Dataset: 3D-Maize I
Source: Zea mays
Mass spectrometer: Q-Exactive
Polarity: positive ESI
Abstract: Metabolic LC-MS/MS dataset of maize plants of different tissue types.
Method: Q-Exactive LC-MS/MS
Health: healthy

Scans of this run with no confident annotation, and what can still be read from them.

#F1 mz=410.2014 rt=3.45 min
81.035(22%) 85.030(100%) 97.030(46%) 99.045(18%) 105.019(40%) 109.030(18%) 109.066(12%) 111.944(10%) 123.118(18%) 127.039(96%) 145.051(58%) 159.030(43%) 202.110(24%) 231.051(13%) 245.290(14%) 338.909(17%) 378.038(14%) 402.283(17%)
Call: Tentative composition C17H32NO10+. Another ion of the same compound would help confirm this.

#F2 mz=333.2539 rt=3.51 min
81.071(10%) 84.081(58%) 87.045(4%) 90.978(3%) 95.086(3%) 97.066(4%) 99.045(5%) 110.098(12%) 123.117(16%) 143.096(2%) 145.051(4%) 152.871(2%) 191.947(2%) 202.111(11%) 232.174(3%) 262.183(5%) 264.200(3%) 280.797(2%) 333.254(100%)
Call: Likely formula C20H32N2O2 ([M+H]+, ion C20H33N2O2+). Estimated probability 0.82.
Annotated peaks: 84.081 = C5H10N+; 95.086 = C7H11+; 97.066 = C6H9O+; 123.117 = C9H15+; 202.111 = C12H14N2O+•; 333.254 = precursor

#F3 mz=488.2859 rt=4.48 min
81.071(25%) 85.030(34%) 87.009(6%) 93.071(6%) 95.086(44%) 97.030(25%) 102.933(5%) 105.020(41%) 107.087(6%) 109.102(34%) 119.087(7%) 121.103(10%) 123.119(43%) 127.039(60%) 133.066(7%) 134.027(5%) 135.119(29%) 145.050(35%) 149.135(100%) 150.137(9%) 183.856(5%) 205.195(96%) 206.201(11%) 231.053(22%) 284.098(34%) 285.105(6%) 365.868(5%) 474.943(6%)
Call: Small ions: 109.102 C8H13+, 95.086 C7H11+. No confident formula. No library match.

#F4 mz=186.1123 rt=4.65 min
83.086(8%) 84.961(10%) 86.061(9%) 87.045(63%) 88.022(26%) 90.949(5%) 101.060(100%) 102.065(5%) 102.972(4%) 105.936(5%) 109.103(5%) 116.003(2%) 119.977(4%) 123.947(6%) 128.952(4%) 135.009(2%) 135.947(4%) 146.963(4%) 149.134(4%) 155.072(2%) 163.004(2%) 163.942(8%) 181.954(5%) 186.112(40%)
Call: Tentative composition C9H16NO3+. Estimated probability 0.78.
Annotated peaks: 83.086 = C6H11+; 87.045 = C4H7O2+ (C5H9NO lost); 101.060 = C5H9O2+ (C4H7NO lost); 186.112 = precursor

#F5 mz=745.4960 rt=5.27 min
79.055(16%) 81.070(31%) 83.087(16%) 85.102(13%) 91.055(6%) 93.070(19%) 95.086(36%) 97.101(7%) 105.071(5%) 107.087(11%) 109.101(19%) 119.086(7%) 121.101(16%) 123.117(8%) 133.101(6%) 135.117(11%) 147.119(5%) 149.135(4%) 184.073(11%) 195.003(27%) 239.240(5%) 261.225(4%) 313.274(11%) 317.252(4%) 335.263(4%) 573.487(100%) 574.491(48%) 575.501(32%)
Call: Tentative composition C38H75NaO10P+.
Annotated peaks: 79.055 = C6H7+; 81.070 = C6H9+; 85.102 = C6H13+; 91.055 = C7H7+; 93.070 = C7H9+; 95.086 = C7H11+; 97.101 = C7H13+; 109.101 = C8H13+; 119.086 = C9H11+; 121.101 = C9H13+; 123.117 = C9H15+; 133.101 = C10H13+; 135.117 = C10H15+; 184.073 = C9H12O4+•; 195.003 = C3H9NaO6P+; 313.274 = C19H37O3+; 575.501 = C35H68NaO4+

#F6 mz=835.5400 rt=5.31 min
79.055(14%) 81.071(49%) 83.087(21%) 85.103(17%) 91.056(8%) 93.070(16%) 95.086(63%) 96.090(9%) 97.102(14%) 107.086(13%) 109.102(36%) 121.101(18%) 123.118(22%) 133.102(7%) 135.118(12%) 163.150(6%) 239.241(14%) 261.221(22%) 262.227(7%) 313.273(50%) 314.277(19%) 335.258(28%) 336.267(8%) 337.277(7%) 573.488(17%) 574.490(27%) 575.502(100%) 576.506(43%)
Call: Small ions: 133.102 C10H13+, 121.101 C9H13+, 109.102 C8H13+, 107.086 C8H11+, 97.102 C7H13+, 95.086 C7H11+, 93.070 C7H9+, 79.055 C6H7+. No confident formula. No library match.

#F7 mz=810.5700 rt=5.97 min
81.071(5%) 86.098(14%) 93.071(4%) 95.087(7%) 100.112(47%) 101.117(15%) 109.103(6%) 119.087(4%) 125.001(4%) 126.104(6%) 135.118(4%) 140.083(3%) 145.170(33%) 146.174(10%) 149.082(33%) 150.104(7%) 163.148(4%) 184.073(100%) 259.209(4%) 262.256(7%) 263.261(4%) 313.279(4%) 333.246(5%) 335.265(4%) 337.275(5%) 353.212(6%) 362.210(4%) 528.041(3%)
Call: Small ions: 145.170 C8H21N2+, 100.112 C6H14N+. No confident formula. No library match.

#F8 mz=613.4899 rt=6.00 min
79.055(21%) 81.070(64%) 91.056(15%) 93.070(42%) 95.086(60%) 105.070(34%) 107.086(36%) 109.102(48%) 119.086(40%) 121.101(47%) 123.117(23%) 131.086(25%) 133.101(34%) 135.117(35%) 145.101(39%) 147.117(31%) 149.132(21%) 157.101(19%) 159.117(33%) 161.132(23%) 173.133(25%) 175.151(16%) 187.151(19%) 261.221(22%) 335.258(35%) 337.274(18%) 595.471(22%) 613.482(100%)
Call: Small ions: 173.133 C13H17+, 161.132 C12H17+, 159.117 C12H15+, 157.101 C12H13+, 149.132 C11H17+, 147.117 C11H15+, 145.101 C11H13+, 135.117 C10H15+, 133.101 C10H13+, 131.086 C10H11+, 123.117 C9H15+, 121.101 C9H13+, 119.086 C9H11+, 109.102 C8H13+, 107.086 C8H11+, 105.070 C8H9+, 95.086 C7H11+, 93.070 C7H9+, 81.070 C6H9+, 79.055 C6H7+. No confident formula. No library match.

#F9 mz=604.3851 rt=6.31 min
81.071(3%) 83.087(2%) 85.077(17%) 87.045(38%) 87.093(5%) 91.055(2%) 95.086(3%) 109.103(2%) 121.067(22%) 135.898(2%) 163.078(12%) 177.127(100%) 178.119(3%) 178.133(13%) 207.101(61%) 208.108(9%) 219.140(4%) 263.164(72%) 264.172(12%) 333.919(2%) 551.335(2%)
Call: [M+NH4]+ of C34H50O8, probably Cc1cc(CCC(=O)OCCOCCOCCOC(=O)CCc2cc(C)c(O)c(C(C)(C)C)c2)cc(C(C)(C)C)c1O. Estimated probability 0.85.
Structure candidates for C34H50O8 [M+NH4]+, most likely first: Cc1cc(CCC(=O)OCCOCCOCCOC(=O)CCc2cc(C)c(O)c(C(C)(C)C)c2)cc(C(C)(C)C)c1O 0.85; other 0.15
Annotated peaks: 87.045 = C4H7O2+; 177.127 = C12H17O+ (*Cc1cc(C)c(O)c(C(C)(C)C)c1); 207.101 = C12H15O3+; 263.164 = C16H23O3+ (*CCOC(=O)CCc1cc(C)c(O)c(C(C)(C)C)c1); 264.172 = C16H24O3+•

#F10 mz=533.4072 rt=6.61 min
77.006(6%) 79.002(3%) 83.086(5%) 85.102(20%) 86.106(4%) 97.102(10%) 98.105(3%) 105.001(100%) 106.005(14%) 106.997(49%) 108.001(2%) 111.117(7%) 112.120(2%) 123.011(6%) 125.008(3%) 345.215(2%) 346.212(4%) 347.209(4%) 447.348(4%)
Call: Small ions: 111.117 C8H15+, 97.102 C7H13+, 85.102 C6H13+, 83.086 C6H11+. No confident formula. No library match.

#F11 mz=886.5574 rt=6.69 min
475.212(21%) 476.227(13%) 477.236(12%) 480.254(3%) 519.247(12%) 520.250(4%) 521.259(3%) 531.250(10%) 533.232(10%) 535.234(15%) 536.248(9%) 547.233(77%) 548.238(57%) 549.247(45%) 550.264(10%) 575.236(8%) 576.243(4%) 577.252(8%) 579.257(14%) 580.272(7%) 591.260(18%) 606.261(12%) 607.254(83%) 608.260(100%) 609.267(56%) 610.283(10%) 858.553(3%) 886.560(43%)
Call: Tentative composition C55H73N4O6+. The selected precursor is its M+1 isotope peak.
